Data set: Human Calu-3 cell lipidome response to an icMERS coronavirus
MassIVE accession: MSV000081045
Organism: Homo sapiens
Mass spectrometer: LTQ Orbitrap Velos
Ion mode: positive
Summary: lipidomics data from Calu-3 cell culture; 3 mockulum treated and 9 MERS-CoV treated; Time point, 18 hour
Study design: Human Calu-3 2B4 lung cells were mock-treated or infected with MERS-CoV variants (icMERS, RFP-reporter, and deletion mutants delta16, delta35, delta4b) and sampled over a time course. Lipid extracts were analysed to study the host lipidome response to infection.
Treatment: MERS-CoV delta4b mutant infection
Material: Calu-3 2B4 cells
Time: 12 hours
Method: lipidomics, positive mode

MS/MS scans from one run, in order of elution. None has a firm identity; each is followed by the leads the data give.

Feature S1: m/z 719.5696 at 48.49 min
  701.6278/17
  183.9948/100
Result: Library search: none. Formula candidates: C39H80N2O7P+ (55% of fragment height).

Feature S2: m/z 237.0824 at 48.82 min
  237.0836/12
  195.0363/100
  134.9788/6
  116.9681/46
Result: Reads as calcium adduct ion (CaC8H21O3S+).

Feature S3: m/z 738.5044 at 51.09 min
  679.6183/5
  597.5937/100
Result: The ion is C41H73NO8P+. A better scan would help confirm this. Much of the strong signal is not assigned to this ion.

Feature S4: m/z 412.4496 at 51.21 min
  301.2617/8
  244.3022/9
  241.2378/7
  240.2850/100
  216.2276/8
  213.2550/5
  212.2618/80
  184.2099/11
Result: The ion is C27H58NO+. A better scan would help confirm this. Much of the strong signal is not assigned to this ion.

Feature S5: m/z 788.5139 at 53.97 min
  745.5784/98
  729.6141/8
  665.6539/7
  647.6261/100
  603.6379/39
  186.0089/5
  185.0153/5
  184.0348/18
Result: Tentative composition C43H76NNaO8P+. A better scan would help confirm this. Much of the strong signal is not assigned to this ion.

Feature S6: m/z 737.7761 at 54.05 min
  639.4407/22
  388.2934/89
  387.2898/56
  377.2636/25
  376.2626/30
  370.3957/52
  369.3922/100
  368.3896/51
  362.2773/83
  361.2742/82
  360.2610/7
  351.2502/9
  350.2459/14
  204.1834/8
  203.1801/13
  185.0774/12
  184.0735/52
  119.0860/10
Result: Possibly a dimer of the ion at 369.3922. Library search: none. No formula scored well. By mass alone: 119.0860 C9H11+.

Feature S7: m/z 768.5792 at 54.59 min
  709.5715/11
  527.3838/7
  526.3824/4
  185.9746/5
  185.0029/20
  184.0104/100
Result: Tentative composition C44H81NO7P+. The selected precursor is its M+2 isotope peak.

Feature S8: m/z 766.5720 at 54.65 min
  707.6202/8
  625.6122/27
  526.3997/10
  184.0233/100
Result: Tentative composition C44H81NO7P+.

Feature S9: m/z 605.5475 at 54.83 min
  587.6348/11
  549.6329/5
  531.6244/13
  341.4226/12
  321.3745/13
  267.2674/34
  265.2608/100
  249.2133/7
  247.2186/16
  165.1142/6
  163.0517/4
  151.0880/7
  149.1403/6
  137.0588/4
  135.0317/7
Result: The ion is C39H73O4+. A better scan would help confirm this. Much of the strong signal is not assigned to this ion.

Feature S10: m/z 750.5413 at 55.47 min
  732.5971/18
  609.5721/7
  390.2958/44
  387.3182/56
  364.2960/100 "C23H40O3+•"
  361.3405/11
  266.2981/5
Result: Tentative composition C43H77NO7P+. A better scan would help confirm this.

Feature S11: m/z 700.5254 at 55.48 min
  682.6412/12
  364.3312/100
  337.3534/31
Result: The ion is C39H75NO7P+. A better scan would help confirm this.

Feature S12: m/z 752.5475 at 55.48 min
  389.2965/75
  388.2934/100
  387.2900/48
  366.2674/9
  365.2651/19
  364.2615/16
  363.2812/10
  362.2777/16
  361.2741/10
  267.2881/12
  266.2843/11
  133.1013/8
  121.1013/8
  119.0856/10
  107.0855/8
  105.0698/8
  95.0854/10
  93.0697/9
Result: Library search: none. No formula scored well. By mass alone: 133.1013 C10H13+, 121.1013 C9H13+, 119.0856 C9H11+, 107.0855 C8H11+, 105.0698 C8H9+, 95.0854 C7H11+, 93.0697 C7H9+.

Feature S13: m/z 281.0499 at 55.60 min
  281.0515/100 "C13H14ClN2OS+ precursor"
  266.9994/3
  265.0201/19 "C12H10ClN2OS+"
  248.9882/1
Result: Tentative composition C13H14ClN2OS+.

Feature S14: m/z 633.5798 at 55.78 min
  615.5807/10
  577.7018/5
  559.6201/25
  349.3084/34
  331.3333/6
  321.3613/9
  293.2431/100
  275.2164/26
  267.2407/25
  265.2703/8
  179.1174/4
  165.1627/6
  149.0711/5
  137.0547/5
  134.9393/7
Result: Tentative composition C41H77O4+. A better scan would help confirm this. Much of the strong signal is not assigned to this ion.

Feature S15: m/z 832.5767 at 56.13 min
  650.5217/10
  649.5173/58
  627.5350/10
  489.2380/10 "C25H39NaO6P+"
  341.3051/17 "C21H41O3+"
  184.0734/50
  146.9819/100 "C2H5NaO4P+"
  95.0853/4 "C7H11+"
Result: Ion C46H84NNaO8P+, likely [M+Na]+ of C46H84NO8P; structure open. Likely class: Glycerophospholipids.
